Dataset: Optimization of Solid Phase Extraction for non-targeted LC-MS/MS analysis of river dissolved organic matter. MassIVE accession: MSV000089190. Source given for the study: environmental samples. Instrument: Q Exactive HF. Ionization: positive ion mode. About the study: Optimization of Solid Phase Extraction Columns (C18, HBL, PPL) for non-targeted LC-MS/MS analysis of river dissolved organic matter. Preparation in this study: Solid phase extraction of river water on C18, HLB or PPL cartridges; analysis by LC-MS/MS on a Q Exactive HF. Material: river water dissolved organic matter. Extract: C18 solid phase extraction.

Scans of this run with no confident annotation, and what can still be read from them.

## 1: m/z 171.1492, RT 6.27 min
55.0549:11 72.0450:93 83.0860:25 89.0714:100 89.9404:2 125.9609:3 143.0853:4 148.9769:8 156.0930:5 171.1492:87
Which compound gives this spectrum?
Ion C9H19N2O+, likely [M+H]+ of C9H18N2O; structure open.
Candidates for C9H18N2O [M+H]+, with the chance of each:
0.24 3-Cyclohexyl-1,1-dimethylurea, CN(C)C(=O)NC1CCCCC1
0.76 none of these
Peaks:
55.0549 C4H7+ (C5H12N2O lost)
72.0450 C3H6NO+ (C6H13N lost)
83.0860 C6H11+ (C3H8N2O lost)
89.0714 C3H9N2O+ (C6H10 lost)
171.1492 C9H19N2O+ precursor

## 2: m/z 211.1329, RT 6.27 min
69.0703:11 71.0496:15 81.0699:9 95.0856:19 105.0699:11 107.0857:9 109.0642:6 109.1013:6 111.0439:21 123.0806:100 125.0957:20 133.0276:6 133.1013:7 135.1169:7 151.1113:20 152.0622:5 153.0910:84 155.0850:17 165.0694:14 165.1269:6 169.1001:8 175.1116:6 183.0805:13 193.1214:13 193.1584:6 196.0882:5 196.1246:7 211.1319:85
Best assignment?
Ion C12H19O3+, likely [M+H]+ of C12H18O3; structure open.
Peaks:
69.0703 C5H9+ (C7H10O3 lost)
71.0496 C4H7O+ (C8H12O2 lost)
81.0699 C6H9+ (C6H10O3 lost)
95.0856 C7H11+ (C5H8O3 lost)
105.0699 C8H9+ (C4H10O3 lost)
107.0857 C8H11+ (C4H8O3 lost)
109.0642 C7H9O+ (C5H10O2 lost)
109.1013 C8H13+ (C4H6O3 lost)
111.0439 C6H7O2+ (C6H12O lost)
123.0806 C8H11O+ (C4H8O2 lost)
125.0957 C8H13O+ (C4H6O2 lost)
133.1013 C10H13+ (C2H6O3 lost)
135.1169 C10H15+ (C2H4O3 lost)
151.1113 C10H15O+ (C2H4O2 lost)
153.0910 C9H13O2+ (C3H6O lost)
165.1269 C11H17O+ (CH2O2 lost)
175.1116 C12H15O+ (2 H2O lost)
211.1319 C12H19O3+ precursor

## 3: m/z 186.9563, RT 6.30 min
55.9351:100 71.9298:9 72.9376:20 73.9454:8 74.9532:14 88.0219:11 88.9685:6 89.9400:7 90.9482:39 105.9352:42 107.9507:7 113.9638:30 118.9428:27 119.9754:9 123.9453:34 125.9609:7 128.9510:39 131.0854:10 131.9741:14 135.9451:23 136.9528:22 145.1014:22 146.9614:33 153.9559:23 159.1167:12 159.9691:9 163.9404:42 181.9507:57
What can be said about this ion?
Likely inorganic or metal-containing ion.

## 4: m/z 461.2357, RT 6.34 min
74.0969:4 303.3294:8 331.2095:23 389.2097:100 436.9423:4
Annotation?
The ion is C20H38NaO10+. A better scan would help confirm this. Some main peaks are unassigned, so the spectrum may be mixed.

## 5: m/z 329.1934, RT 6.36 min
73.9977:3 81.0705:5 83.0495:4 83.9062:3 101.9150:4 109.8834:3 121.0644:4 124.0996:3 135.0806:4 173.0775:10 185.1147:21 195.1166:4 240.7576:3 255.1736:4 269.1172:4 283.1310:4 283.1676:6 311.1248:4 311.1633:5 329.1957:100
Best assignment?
Fragments with one fitting formula: 135.0806 C9H11O+, 83.0495 C5H7O+.

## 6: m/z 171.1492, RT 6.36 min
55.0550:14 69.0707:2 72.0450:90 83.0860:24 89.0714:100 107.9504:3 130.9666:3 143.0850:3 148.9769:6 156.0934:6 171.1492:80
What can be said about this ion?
Ion C9H19N2O+, likely [M+H]+ of C9H18N2O; structure open.
Candidates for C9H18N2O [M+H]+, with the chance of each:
0.24 3-Cyclohexyl-1,1-dimethylurea, CN(C)C(=O)NC1CCCCC1
0.76 none of these
Peaks:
55.0550 C4H7+ (C5H12N2O lost)
72.0450 C3H6NO+ (C6H13N lost)
83.0860 C6H11+ (C3H8N2O lost)
89.0714 C3H9N2O+ (C6H10 lost)
171.1492 C9H19N2O+ precursor

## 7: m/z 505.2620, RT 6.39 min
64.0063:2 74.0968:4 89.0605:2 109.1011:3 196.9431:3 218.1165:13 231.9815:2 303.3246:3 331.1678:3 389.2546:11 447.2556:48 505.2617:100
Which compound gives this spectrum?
The ion is C22H42NaO11+. A better scan would help confirm this.

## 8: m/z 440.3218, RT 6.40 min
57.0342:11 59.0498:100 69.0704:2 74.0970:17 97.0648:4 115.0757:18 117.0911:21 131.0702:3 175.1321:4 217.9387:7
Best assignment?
Tentative composition C21H46NO8+.
Peaks:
57.0342 C3H5O+
59.0498 C3H7O+
115.0757 C6H11O2+
117.0911 C6H13O2+

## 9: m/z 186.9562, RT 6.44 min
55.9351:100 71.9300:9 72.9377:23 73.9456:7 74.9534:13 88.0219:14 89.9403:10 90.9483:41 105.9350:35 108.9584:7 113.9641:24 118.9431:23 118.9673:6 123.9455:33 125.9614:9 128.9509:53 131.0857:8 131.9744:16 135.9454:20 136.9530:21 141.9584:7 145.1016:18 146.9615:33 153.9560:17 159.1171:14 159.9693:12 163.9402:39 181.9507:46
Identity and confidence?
Likely inorganic or metal-containing ion.

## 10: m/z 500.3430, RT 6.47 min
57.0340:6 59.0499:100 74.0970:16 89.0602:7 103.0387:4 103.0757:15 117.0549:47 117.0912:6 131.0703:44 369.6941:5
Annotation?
Ion C23H50NO10+, likely [M+NH4]+ of C23H46O10; structure open.
Candidates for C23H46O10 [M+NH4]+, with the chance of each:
0.14 CC(O)COC(C)COC(C)COC(C)COC(C)COC(C)COC(C)COCC(=O)O (in silico)
0.04 CC(CO)OCC(C)OCC(C)OCC(C)OCC(C)OCC(C)OCC(C)OCC(=O)O (in silico)
0.82 none of these
Peaks:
57.0340 C3H5O+
59.0499 C3H7O+
89.0602 C4H9O2+
103.0387 C4H7O3+
103.0757 C5H11O2+
117.0549 C5H9O3+
117.0912 C6H13O2+
131.0703 C6H11O3+

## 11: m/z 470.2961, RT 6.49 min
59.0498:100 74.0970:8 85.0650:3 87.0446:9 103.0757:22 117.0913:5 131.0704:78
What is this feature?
Ion C21H44NO10+, likely [M+NH4]+ of C21H40O10; structure open.
Peaks:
59.0498 C3H7O+
87.0446 C4H7O2+
103.0757 C5H11O2+
117.0913 C6H13O2+
131.0704 C6H11O3+

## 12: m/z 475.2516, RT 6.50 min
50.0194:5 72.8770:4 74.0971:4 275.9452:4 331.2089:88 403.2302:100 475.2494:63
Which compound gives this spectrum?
Tentative composition C21H40NaO10+.
Peaks:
331.2089 C15H32NaO6+ (C6H8O4 lost)
403.2302 C18H36NaO8+ (C3H4O2 lost)
475.2494 C21H40NaO10+ precursor

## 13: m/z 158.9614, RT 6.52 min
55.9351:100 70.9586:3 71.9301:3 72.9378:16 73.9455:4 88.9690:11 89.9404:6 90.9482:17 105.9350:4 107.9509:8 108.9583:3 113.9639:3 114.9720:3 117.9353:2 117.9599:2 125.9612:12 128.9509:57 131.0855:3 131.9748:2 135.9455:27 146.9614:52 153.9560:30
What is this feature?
Likely inorganic or metal-containing ion.

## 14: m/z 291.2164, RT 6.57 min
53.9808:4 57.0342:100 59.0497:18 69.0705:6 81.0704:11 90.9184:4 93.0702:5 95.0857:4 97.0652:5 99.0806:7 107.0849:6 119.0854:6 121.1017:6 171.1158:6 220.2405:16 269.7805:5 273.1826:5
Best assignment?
Ion C15H31O5+, likely [M+H]+ of C15H30O5; structure open.
Candidates, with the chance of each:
0.34 C=CCOCC(C)OCC(C)OCC(C)OCC(C)O as [M+H]+
0.12 2-[2-[2-(2-prop-2-enoxypropoxy)propoxy]propoxy]propan-1-ol, C=CCOC(C)COC(C)COC(C)COC(C)CO as [M+H]+
0.07 PPG (5), CC(O)COC(C)COC(C)COC(C)COC(C)CO as [M+H-H2O]+
0.47 none of these
Peaks:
57.0342 C3H5O+
59.0497 C3H7O+
69.0705 C5H9+
81.0704 C6H9+
93.0702 C7H9+ (C8H22O5 lost)
95.0857 C7H11+ (C8H20O5 lost)
97.0652 C6H9O+ (C9H22O4 lost)
99.0806 C6H11O+ (C9H20O4 lost)
107.0849 C8H11+ (C7H20O5 lost)
119.0854 C9H11+ (C6H20O5 lost)
121.1017 C9H13+ (C6H18O5 lost)

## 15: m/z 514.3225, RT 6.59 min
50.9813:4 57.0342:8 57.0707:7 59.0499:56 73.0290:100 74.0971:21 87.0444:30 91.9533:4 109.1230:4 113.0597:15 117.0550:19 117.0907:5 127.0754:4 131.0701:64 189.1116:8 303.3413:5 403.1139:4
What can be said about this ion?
Tentative composition C23H48NO11+.
Peaks:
57.0342 C3H5O+
57.0707 C4H9+
59.0499 C3H7O+
73.0290 C3H5O2+
87.0444 C4H7O2+
113.0597 C6H9O2+
117.0550 C5H9O3+
117.0907 C6H13O2+
127.0754 C7H11O2+
131.0701 C6H11O3+
189.1116 C9H17O4+
